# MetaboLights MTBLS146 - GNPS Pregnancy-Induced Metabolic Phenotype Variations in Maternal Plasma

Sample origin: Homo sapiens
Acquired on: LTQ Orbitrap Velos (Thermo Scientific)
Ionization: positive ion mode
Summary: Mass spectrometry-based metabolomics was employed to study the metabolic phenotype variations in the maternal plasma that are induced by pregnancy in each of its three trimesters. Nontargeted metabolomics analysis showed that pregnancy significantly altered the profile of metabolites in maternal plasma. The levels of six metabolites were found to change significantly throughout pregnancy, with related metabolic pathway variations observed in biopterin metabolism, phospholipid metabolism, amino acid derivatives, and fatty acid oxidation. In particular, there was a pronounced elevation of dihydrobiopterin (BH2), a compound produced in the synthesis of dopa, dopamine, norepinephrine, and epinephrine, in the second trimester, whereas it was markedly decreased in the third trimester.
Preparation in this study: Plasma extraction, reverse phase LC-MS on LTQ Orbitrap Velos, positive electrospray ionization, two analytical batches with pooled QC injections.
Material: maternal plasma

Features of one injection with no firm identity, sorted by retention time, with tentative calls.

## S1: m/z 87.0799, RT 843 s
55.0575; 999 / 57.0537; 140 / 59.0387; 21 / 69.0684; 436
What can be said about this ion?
Composition C5H11O+; not identified further. A better scan would help confirm this. Some main peaks are unassigned, so the spectrum may be mixed.

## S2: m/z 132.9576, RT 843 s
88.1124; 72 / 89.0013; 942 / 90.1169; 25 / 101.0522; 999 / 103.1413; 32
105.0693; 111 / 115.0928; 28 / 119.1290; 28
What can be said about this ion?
Reads as inorganic or metal-containing ion. A better scan would help confirm this.

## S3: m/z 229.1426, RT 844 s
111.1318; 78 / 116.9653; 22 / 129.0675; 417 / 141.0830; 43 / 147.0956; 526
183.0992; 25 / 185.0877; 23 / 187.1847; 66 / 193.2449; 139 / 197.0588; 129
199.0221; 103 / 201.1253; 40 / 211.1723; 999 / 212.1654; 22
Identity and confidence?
Tentative composition C12H21O4+. A better scan would help confirm this. Some main peaks are unassigned, so the spectrum may be mixed.

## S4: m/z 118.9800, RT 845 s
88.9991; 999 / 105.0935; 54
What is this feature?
Reads as inorganic or metal-containing ion. A better scan would help confirm this.

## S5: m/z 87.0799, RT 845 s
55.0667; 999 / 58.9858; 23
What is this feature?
Tentative composition C5H11O+. A better scan would help confirm this. Some main peaks are unassigned, so the spectrum may be mixed.

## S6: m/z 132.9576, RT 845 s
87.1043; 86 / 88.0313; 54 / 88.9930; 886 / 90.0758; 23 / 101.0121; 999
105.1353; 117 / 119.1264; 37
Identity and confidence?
Reads as inorganic or metal-containing ion. A better scan would help confirm this.

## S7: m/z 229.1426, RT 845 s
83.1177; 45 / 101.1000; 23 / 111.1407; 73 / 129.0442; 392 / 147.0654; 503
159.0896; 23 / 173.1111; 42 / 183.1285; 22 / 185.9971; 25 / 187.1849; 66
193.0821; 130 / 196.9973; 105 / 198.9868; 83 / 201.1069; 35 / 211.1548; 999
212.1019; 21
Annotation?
Composition C12H21O4+; not identified further. A better scan would help confirm this. Some main peaks are unassigned, so the spectrum may be mixed.

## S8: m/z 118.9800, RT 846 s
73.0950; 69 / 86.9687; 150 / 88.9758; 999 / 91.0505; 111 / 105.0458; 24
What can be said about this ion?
Reads as inorganic or metal-containing ion. A better scan would help confirm this.

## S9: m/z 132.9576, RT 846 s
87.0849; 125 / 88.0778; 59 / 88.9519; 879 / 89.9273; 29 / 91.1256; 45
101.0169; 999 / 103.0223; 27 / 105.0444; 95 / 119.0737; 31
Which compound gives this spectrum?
Reads as inorganic or metal-containing ion. A better scan would help confirm this.

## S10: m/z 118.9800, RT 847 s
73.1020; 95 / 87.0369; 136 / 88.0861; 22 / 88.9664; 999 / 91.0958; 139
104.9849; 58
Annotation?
Reads as inorganic or metal-containing ion. A better scan would help confirm this.

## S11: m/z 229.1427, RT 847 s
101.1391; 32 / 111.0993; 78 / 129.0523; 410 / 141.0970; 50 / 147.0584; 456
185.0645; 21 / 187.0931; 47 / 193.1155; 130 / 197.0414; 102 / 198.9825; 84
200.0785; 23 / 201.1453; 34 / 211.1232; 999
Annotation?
Composition C12H21O4+; not identified further. A better scan would help confirm this. Some main peaks are unassigned, so the spectrum may be mixed.

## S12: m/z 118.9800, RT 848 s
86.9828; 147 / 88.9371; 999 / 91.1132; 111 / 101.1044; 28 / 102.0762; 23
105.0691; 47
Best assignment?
Reads as inorganic or metal-containing ion. A better scan would help confirm this.

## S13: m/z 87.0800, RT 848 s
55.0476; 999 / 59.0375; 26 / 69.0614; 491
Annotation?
Tentative composition C5H11O+. A better scan would help confirm this. Some main peaks are unassigned, so the spectrum may be mixed.

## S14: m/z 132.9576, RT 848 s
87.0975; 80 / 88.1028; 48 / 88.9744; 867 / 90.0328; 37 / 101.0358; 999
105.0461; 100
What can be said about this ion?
Reads as inorganic or metal-containing ion. A better scan would help confirm this.

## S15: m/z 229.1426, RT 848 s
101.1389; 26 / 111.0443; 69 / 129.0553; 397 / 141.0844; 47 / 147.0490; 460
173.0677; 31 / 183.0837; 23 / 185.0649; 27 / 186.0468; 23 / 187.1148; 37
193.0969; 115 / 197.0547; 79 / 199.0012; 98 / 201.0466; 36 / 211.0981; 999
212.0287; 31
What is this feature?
Tentative composition C12H21O4+. A better scan would help confirm this. Some main peaks are unassigned, so the spectrum may be mixed.

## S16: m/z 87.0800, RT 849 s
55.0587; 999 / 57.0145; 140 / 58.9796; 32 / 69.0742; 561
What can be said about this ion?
Tentative composition C5H11O+. A better scan would help confirm this. Some main peaks are unassigned, so the spectrum may be mixed.

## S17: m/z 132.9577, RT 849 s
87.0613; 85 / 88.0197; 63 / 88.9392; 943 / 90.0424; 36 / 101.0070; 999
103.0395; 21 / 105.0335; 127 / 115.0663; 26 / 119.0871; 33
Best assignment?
Reads as inorganic or metal-containing ion. A better scan would help confirm this.

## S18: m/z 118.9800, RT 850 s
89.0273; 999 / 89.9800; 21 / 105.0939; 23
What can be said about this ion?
Reads as inorganic or metal-containing ion. A better scan would help confirm this.

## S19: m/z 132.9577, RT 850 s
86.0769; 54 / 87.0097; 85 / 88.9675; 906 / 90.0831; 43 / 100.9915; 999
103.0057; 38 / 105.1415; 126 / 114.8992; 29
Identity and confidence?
Reads as inorganic or metal-containing ion. A better scan would help confirm this.

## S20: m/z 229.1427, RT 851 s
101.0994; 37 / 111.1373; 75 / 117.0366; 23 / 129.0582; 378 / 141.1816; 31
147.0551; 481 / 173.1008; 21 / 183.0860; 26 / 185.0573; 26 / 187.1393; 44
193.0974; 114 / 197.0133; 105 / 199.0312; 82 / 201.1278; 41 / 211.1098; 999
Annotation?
Tentative composition C12H21O4+. A better scan would help confirm this. Some main peaks are unassigned, so the spectrum may be mixed.

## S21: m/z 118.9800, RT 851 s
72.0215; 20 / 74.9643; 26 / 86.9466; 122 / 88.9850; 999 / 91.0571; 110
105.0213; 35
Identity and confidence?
Reads as inorganic or metal-containing ion.

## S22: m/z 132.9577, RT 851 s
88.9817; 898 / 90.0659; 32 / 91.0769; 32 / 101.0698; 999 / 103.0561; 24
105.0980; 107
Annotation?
Reads as inorganic or metal-containing ion. A better scan would help confirm this.
